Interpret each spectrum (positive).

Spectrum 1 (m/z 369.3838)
85.1033 118
324.3264 10000 <C21H42NO+>
325.3295 1793
326.3332 292
369.3836 1740 <C23H49N2O+ (precursor)>
Which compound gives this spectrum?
[M+H]+ of C23H48N2O; a weak lead is Stearamidopropyl dimethylamine, CCCCCCCCCCCCCCCCCC(=O)NCCCN(C)C or something close to it. Class: Fatty Acyls. Confidence 0.53. Retention time: 11.4 min.
Structure candidates for C23H48N2O [M+H]+, most likely first: Stearamidopropyl dimethylamine, CCCCCCCCCCCCCCCCCC(=O)NCCCN(C)C: 48%; something else: 52%

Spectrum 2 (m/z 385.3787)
91.0565 1044
296.3311 3879 <C20H42N+>
297.3329 430
324.3267 10000 <C21H42NO+>
325.3293 2703
326.3327 158
385.3799 185 <C23H49N2O2+ (precursor)>
Which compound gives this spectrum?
Tentative composition C23H49N2O2+. Confidence 0.72. Retention time: 11.5 min.
Structure candidates for C23H48N2O2 [M+H]+, most likely first: N,N-dimethyl-3-(octadecanoylamino)propan-1-amine oxide, CCCCCCCCCCCCCCCCCC(=O)NCCC[N+](C)(C)[O-]: 30%; something else: 70%

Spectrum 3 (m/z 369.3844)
267.2647 133
324.2554 174
324.3263 10000 <C21H42NO+>
325.3298 2425
326.3319 208
369.3841 1553 <C23H49N2O+ (precursor)>
Best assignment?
[M+H]+ of C23H48N2O; a weak lead is Stearamidopropyl dimethylamine, CCCCCCCCCCCCCCCCCC(=O)NCCCN(C)C or something close to it. Class: Fatty Acyls. Confidence 0.53. Retention time: 12.0 min.
Structure candidates for C23H48N2O [M+H]+, most likely first: Stearamidopropyl dimethylamine, CCCCCCCCCCCCCCCCCC(=O)NCCCN(C)C: 48%; something else: 52%

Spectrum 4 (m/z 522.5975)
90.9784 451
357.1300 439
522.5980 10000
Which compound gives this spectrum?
Tentative composition C36H76N+. A better scan would help confirm this. Retention time: 12.3 min.

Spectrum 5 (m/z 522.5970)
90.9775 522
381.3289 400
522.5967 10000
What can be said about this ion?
Tentative composition C36H76N+. Retention time: 12.3 min.

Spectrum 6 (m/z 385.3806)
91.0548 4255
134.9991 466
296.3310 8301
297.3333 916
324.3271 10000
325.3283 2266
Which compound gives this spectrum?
Low-mass fragments fit 91.0548 C7H7+. Possible markers: 91.0548 (benzyl or tropylium). Ranked ion formulas (unconfirmed): C23H49N2O2+ (72% of fragment height). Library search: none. Retention time: 12.6 min.

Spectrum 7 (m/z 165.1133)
83.0626 1144
107.0631 629
109.0781 593
122.0729 805
123.0702 770
123.0932 1879
124.0877 10000 <C6H10N3+>
125.0883 1074
130.0641 537
147.0881 1469
148.0893 3149
150.1158 664
163.0969 614
Annotation?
Ion formula C8H13N4+; adduct and structure open. A better scan would help confirm this. Confidence 0.95. Retention time: 13.1 min.

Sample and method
Mass spectrometer: maXis
Run details: method: maXis Impact, C18 RP-UHPLC, positive mode LC-MS/MS; run type: blank
Project: GFOP - Food - Plate4 fermented
